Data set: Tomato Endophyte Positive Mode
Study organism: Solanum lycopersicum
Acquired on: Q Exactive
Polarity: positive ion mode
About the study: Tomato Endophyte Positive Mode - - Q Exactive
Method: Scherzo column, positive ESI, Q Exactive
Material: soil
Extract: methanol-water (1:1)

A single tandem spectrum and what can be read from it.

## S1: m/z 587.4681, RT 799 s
311.258 100 C19H35O3+
259.206 70 C18H27O+
333.243 62 C21H33O3+
119.086 47 C9H11+
93.070 45 C7H9+
147.117 45 C11H15+
105.070 44 C8H9+
133.101 40 C10H13+
81.070 40 C6H9+
241.195 36 C18H25+
Identity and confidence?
Ion C37H63O5+, likely [M+H]+ of C37H62O5; structure open. Estimated probability 0.77.
